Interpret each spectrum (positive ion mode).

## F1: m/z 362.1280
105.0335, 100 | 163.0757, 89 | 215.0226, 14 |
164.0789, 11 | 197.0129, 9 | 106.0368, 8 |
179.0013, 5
No confident formula. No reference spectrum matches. RT = 6.7 min

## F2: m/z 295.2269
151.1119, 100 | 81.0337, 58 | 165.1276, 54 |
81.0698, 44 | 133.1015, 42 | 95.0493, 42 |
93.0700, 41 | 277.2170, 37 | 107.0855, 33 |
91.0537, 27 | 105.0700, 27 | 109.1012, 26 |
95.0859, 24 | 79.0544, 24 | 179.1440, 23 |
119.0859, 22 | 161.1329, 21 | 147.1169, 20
Likely the lipid FA 18:3;O (C18H30O3, [M+H]+). Confidence 0.70. RT = 6.8 min.
Peak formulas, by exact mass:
277.2170: C18H29O2+ (H2O lost)
179.1440: C12H19O+
165.1276: C11H17O+
161.1329: C12H17+
151.1119: C10H15O+
147.1169: C11H15+
133.1015: C10H13+
119.0859: C9H11+
109.1012: C8H13+
107.0855: C8H11+
105.0700: C8H9+
95.0859: C7H11+
95.0493: C6H7O+
93.0700: C7H9+
91.0537: C7H7+
81.0698: C6H9+
81.0337: C5H5O+
79.0544: C6H7+

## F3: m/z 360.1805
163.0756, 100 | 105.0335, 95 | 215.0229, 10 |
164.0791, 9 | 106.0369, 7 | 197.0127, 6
[M+NH4]+ of C20H22O5; best candidate, uncertain: Di(propylene glycol) dibenzoate, CC(COCC(C)OC(=O)c1ccccc1)OC(=O)c1ccccc1. Confidence 0.62. RT = 6.8 min.
Ranked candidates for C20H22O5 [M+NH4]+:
62% Di(propylene glycol) dibenzoate, CC(COCC(C)OC(=O)c1ccccc1)OC(=O)c1ccccc1
14% 2-(2-benzoyloxypropoxy)propyl benzoate, CC(COC(=O)c1ccccc1)OCC(C)OC(=O)c1ccccc1
6% 2-(1-benzoyloxypropan-2-yloxy)propyl benzoate, CC(COC(=O)c1ccccc1)OC(C)COC(=O)c1ccccc1
4% 3-(3-benzoyloxypropoxy)propyl benzoate, O=C(OCCCOCCCOC(=O)c1ccccc1)c1ccccc1
14% other
Peak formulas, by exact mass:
163.0756: C10H11O2+
105.0335: C7H5O+

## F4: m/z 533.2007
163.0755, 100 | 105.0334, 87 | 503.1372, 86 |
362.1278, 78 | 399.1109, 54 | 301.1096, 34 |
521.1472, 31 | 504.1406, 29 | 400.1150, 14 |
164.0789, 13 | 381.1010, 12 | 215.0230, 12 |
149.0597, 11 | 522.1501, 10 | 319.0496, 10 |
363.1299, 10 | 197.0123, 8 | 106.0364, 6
Best ion formula, uncertain: C26H26FN8O4+. The call may need more than this one scan. Confidence 0.68. RT = 6.8 min.
Ranked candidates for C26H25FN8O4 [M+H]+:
50% C#CCN(Cc1cc2c(=O)[nH]c(C)nc2cc1C)c1ccc(C(=O)NC(CCc2nn[nH]n2)C(=O)O)c(F)c1
50% other

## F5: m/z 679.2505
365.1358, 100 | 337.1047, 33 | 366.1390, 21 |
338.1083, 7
Tentative formulas, best first: C33H44O13P+ 0.13. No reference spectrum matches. RT = 6.9 min

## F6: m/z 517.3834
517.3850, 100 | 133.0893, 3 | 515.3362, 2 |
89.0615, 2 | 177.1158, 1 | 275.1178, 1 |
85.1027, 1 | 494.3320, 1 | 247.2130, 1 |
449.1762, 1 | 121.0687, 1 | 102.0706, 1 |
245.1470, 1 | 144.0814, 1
Fragments with one fitting formula: 89.0615 C4H9O2+, 85.1027 C6H13+. Commonly read as 89.0615 (polyethylene glycol unit), though other structures fit. No confident formula. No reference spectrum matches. RT = 7.1 min

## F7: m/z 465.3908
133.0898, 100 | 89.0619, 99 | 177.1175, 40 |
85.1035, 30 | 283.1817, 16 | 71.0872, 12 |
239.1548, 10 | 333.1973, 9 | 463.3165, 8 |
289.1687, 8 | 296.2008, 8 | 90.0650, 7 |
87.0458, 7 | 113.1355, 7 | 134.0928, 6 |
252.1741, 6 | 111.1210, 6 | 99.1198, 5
Fragments with one fitting formula: 87.0458 C4H7O2+, 71.0872 C5H11+. No confident formula. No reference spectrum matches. RT = 7.3 min

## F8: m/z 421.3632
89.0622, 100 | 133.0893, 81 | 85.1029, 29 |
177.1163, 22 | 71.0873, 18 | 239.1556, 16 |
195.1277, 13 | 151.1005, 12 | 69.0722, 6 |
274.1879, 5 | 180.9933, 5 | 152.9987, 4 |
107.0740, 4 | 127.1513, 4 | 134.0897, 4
Fragments with one fitting formula: 85.1029 C6H13+, 71.0873 C5H11+. No confident formula. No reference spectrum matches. RT = 7.4 min

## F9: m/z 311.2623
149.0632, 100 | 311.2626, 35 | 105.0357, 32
Best ion formula, uncertain: C19H35O3+. Another ion of the same compound would help confirm this. Some main peaks are unassigned, so the spectrum may be mixed. RT = 7.7 min

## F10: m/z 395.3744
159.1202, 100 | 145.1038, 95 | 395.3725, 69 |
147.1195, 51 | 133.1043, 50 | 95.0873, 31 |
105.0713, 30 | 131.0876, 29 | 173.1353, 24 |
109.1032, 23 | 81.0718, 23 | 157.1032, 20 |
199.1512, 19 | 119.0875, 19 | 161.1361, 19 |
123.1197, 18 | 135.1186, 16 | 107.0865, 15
Fragments with one fitting formula: 135.1186 C10H15+, 109.1032 C8H13+, 107.0865 C8H11+, 95.0873 C7H11+, 81.0718 C6H9+. No confident formula. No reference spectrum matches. RT = 7.8 min

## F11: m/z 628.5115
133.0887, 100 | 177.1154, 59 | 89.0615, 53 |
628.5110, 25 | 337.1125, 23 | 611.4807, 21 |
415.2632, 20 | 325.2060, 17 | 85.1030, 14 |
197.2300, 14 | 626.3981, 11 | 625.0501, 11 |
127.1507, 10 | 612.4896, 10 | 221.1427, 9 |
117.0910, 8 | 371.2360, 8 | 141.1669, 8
Mass differences fit NH3 to 611.4807. Fragments with one fitting formula: 89.0615 C4H9O2+, 85.1030 C6H13+. Commonly read as 89.0615 (polyethylene glycol unit), though other structures fit. No confident formula. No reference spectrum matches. RT = 7.8 min

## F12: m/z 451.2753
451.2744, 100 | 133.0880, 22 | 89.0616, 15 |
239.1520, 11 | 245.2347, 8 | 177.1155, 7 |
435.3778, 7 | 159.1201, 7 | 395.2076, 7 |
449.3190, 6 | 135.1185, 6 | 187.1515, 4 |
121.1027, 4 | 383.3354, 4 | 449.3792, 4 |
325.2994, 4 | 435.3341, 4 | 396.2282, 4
Fragments with one fitting formula: 135.1185 C10H15+, 121.1027 C9H13+, 89.0616 C4H9O2+. Commonly read as 89.0616 (polyethylene glycol unit), though other structures fit. No confident formula. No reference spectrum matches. RT = 7.9 min

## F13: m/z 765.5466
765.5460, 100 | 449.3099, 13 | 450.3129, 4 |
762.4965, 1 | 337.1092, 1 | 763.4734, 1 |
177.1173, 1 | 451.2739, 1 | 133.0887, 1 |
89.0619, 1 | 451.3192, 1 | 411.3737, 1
Best ion formula, uncertain: C42H79NaO8P+. Another ion of the same compound would help confirm this. RT = 8.0 min

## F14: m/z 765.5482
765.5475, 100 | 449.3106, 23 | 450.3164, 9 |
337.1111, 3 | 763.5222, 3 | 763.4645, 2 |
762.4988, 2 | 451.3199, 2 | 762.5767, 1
Best ion formula, uncertain: C42H79NaO8P+. Another ion of the same compound would help confirm this. RT = 8.0 min

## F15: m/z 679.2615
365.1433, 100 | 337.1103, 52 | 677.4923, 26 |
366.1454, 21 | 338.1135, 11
Tentative formulas, best first: C33H43O15+ 0.33. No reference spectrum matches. RT = 8.1 min

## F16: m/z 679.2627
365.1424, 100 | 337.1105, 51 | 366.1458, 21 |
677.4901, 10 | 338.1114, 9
Tentative formulas, best first: C33H43O15+ 0.21. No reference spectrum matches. RT = 8.1 min

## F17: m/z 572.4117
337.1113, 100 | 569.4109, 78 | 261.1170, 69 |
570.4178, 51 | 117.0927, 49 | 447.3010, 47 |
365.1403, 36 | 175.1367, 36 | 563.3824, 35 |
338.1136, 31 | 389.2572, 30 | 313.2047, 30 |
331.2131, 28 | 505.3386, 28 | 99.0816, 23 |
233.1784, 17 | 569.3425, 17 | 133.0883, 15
Best ion formula, uncertain: C31H58NO8+. The call may need more than this one scan. RT = 8.2 min

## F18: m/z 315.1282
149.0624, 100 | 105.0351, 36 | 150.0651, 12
Tentative formulas, best first: C16H19N4OS+ 0.27. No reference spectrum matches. RT = 8.2 min

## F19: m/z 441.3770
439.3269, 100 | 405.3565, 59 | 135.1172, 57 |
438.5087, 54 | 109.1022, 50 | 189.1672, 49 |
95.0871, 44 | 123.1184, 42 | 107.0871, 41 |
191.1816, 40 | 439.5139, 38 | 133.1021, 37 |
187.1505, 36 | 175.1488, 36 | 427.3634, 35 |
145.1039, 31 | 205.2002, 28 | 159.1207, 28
The ion is C30H49O2+. A better scan would help confirm this. RT = 8.3 min

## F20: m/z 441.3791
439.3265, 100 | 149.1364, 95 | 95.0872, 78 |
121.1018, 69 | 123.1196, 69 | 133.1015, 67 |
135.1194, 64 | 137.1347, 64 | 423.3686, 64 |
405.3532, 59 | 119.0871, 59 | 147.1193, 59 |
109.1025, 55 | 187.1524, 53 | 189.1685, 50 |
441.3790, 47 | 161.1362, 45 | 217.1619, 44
Mass differences fit H2O to 423.3686. Fragments with one fitting formula: 109.1025 C8H13+, 95.0872 C7H11+. No confident formula. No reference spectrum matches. RT = 8.4 min

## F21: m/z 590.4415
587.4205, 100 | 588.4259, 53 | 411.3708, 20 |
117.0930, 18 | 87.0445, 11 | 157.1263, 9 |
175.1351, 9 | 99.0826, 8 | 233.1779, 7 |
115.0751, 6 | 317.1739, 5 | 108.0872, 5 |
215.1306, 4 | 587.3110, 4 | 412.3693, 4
Fragments with one fitting formula: 117.0930 C6H13O2+, 87.0445 C4H7O2+. No confident formula. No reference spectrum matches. RT = 8.4 min

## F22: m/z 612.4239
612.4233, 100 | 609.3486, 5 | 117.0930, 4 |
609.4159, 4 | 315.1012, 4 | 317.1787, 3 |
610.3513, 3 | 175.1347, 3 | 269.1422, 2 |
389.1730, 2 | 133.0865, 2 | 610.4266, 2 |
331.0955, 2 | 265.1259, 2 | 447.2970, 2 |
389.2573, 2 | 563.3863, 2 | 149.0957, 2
Fragments with one fitting formula: 117.0930 C6H13O2+. No confident formula. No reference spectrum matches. RT = 8.4 min

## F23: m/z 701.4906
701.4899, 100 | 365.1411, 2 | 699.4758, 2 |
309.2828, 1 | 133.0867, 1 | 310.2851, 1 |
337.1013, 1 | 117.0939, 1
[M+Na]+ of C36H70O11; a weak lead is CCCCCCCCC=CCCCCCCCC(=O)OCCOCCOCCOCCOCCOCCOCCOCCOCCO or something close to it. A better scan would help confirm this. Confidence 0.52. RT = 8.5 min.
Ranked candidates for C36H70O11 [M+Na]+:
52% CCCCCCCCC=CCCCCCCCC(=O)OCCOCCOCCOCCOCCOCCOCCOCCOCCO
48% other
Peak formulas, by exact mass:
701.4899: C36H70NaO11+ (precursor)
309.2828: C20H37O2+
133.0867: C6H13O3+

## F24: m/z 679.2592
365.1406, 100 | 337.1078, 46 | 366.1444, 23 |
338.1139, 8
Tentative formulas, best first: C33H43O15+ 0.49; C31H44NaO15+ 0.08. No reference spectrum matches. RT = 8.6 min

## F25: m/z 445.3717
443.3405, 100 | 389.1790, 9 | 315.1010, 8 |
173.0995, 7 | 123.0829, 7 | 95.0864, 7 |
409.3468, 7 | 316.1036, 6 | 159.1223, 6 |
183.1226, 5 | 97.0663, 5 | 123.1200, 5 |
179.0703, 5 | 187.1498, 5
Best ion formula, uncertain: C29H49O3+. A better scan would help confirm this. Some main peaks are unassigned, so the spectrum may be mixed. RT = 8.6 min

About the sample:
Organism or sample type: Homo sapiens
Instrument: maXis
Study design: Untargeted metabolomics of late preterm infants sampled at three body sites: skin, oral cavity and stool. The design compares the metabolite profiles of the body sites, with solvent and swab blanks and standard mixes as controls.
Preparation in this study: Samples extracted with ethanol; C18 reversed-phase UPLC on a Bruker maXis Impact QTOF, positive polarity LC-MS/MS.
Clinical group: healthy late preterm infant
Method: C18 RP-UPLC maXis Impact positive mode
Material: oral cavity swab
